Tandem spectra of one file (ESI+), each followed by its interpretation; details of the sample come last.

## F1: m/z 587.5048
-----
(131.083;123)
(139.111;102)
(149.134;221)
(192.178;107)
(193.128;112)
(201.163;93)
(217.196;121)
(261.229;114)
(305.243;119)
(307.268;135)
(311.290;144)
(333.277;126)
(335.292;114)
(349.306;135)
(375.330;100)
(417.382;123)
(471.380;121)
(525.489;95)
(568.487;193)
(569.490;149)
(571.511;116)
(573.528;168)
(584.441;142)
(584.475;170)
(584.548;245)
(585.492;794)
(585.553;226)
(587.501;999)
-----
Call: Tentative composition C38H67O4+. Eluted at 12.8 min.

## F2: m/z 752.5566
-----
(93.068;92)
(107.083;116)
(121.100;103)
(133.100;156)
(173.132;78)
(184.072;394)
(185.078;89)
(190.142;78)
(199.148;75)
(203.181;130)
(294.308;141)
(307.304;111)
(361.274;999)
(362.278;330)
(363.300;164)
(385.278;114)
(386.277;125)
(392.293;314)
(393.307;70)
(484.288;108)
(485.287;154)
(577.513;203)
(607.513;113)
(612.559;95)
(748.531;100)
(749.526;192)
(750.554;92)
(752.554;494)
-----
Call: Tentative composition C43H79NO7P+. Likely class: Glycerophospholipids. (p = 0.75). Eluted at 13.2 min.
Assigned peaks: 173.132 C13H17+ | 184.072 C9H12O4+• | 199.148 C15H19+ | 203.181 C15H23+ | 361.274 C23H37O3+ | 752.554 precursor

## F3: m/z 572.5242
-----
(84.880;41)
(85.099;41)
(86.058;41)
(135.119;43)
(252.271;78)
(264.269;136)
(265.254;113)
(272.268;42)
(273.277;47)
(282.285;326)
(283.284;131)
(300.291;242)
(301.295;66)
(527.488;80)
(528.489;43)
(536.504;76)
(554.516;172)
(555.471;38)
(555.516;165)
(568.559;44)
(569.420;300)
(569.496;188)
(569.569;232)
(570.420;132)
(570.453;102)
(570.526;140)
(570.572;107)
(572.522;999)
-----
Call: Tentative composition C34H70NO5+. Eluted at 12.8 min.

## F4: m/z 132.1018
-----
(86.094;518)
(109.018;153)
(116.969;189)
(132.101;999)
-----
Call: Composition C6H14NO2+; not identified further. Eluted at 13.1 min.

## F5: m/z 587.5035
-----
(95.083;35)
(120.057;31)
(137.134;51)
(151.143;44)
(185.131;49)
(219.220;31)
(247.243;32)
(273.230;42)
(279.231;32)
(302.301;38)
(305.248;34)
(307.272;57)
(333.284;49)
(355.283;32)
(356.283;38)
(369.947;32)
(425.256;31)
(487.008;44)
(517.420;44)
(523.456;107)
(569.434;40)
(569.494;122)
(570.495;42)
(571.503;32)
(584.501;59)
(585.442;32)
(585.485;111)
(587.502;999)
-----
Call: Tentative composition C38H67O4+. This scan alone may not settle the call. Eluted at 13.6 min.

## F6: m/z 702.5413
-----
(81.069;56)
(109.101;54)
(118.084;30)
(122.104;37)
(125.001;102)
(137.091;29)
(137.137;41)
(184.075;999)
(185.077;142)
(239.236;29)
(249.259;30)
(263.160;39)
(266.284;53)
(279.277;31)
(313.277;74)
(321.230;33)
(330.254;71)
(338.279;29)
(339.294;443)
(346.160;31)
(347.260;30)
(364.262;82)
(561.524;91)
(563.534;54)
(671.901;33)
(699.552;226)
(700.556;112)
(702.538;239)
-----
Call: Tentative composition C39H77NO7P+. (p = 0.58). Eluted at 13.5 min.
Assigned peaks: 109.101 C8H13+ | 125.001 C2H6O4P+ | 266.284 C18H36N+ | 339.294 C24H37N+• | 561.524 C37H69O3+ | 702.538 precursor

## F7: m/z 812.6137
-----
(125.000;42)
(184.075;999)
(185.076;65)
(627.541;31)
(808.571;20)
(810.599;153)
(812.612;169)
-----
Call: Probably PC 38:3, C46H86NO8P, as [M+H]+. (p = 0.90). Eluted at 12.9 min.
Assigned peaks: 125.000 C2H6O4P+ | 184.075 C5H15NO4P+ | 812.612 precursor

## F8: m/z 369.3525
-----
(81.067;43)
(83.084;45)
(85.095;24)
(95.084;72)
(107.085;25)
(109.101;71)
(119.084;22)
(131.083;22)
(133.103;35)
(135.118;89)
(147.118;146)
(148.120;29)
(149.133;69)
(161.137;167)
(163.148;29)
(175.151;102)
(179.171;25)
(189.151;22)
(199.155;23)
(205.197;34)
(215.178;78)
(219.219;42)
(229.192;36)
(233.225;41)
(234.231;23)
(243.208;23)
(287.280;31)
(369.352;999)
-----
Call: Composition C27H45+; not identified further. Eluted at 13.3 min.

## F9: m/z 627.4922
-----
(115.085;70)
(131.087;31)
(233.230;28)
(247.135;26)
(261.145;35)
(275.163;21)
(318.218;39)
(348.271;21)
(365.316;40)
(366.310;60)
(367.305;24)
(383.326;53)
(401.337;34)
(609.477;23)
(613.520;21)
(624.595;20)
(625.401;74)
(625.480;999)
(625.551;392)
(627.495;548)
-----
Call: Tentative composition C38H68NaO5+. This scan alone may not settle the call. Eluted at 12.9 min.

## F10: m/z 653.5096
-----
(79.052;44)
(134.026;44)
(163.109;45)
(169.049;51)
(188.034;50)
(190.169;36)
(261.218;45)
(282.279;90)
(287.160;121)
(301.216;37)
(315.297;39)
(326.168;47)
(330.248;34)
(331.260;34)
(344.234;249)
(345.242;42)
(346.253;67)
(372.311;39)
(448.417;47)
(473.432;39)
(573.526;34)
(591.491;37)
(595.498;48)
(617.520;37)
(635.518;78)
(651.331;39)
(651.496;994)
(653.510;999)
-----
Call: Tentative composition C40H70NaO5+. Another ion of the same compound would help confirm this. Eluted at 13.6 min.

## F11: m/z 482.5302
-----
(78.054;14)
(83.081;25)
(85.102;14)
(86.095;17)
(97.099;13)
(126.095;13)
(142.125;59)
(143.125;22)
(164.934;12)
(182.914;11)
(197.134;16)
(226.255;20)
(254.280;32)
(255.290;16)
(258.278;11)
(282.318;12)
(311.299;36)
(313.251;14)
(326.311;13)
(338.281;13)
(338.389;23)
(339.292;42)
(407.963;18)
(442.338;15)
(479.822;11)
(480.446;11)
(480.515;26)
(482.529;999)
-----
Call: Low-mass fragments fit 86.095 C5H12N+, 85.102 C6H13+, 78.054 C2H8NO2+. Possible markers: 86.095 (leucine or isoleucine immonium). No formula scored well. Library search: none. Eluted at 12.8 min.

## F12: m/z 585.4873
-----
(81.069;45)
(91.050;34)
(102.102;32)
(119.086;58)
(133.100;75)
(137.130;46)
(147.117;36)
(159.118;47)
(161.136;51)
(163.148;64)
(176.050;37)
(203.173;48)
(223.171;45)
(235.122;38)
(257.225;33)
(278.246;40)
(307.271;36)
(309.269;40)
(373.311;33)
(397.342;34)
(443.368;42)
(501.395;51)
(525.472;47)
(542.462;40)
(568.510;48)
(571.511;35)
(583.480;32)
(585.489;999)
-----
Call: Tentative composition C38H65O4+. Eluted at 13.2 min.

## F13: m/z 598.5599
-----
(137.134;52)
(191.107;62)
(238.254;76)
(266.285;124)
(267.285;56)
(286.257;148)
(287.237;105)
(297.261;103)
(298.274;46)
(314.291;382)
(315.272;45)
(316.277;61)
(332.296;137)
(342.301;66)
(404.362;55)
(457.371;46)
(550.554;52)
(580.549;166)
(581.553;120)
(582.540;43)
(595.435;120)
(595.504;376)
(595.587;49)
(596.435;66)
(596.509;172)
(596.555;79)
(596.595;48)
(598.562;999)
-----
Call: Precursor loses H2O to 580.549, CH4S to 550.554. No formula scored well. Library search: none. Eluted at 12.9 min.

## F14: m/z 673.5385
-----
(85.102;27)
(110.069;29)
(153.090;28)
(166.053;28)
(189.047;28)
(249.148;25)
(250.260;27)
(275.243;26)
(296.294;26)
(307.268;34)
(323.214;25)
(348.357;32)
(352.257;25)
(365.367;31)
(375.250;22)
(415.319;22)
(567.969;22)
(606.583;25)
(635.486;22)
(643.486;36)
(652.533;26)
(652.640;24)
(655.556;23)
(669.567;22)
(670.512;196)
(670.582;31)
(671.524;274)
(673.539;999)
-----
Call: Tentative composition C42H73O6+. This scan alone may not settle the call. Eluted at 13.5 min.

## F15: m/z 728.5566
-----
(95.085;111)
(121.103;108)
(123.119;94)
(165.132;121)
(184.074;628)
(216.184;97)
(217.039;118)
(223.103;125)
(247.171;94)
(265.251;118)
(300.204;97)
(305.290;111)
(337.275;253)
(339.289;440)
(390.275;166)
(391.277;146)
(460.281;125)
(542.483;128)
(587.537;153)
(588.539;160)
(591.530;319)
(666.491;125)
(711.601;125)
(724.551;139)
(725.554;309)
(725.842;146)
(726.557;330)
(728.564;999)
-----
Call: Tentative composition C41H79NO7P+. This scan alone may not settle the call. (p = 0.70). Eluted at 13.2 min.
Assigned peaks: 121.103 C9H13+ | 184.074 C5H15NO4P+ | 247.171 C16H23O2+ | 337.275 C21H37O3+ | 339.289 C21H39O3+ | 390.275 C20H41NO4P+ | 460.281 C23H43NO6P+ | 588.539 C38H70NO3+ | 666.491 C38H69NO6P+ loss of C3H10O

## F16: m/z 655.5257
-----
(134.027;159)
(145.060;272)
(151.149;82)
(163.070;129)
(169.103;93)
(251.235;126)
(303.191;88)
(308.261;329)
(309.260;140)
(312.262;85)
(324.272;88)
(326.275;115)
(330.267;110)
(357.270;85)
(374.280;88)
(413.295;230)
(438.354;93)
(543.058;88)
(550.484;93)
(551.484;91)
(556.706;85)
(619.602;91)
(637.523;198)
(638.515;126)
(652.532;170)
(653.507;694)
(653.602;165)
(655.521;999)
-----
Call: Low-mass fragments fit 169.103 C13H13+, 151.149 C11H19+. No formula scored well. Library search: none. Eluted at 13.2 min.

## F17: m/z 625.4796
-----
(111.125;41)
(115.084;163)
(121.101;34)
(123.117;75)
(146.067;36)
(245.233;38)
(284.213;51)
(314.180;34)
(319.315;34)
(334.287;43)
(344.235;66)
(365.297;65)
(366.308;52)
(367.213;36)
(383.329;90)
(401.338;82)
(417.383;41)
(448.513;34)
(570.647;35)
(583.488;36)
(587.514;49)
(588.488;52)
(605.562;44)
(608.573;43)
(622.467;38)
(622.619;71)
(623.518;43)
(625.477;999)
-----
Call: Tentative composition C38H66NaO5+. Another ion of the same compound would help confirm this. Eluted at 13.0 min.

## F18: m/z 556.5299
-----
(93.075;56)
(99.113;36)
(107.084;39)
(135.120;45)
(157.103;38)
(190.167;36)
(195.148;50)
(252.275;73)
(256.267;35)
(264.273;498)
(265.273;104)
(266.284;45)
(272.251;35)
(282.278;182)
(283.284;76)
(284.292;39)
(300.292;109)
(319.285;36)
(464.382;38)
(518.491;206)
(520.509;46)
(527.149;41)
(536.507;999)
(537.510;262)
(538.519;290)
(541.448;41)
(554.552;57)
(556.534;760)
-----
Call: Composition C34H70NO4+; not identified further. Eluted at 13.3 min.

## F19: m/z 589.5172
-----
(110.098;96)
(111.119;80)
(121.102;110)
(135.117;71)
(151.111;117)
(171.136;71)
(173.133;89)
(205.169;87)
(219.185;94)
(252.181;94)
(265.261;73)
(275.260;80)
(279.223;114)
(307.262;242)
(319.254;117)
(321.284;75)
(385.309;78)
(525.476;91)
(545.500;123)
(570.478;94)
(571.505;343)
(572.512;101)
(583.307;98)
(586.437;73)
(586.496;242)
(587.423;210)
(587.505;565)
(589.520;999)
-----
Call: Tentative composition C38H69O4+. This scan alone may not settle the call. Eluted at 13.1 min.

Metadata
Organism: Mus musculus
Acquired on: maXis
Preparation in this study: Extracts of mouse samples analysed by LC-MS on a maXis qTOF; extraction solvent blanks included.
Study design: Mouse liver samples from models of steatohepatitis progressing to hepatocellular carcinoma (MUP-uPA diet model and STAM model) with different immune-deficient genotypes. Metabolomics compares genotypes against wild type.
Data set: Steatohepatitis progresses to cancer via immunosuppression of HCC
Tags: HCC, NAFLD, NASH
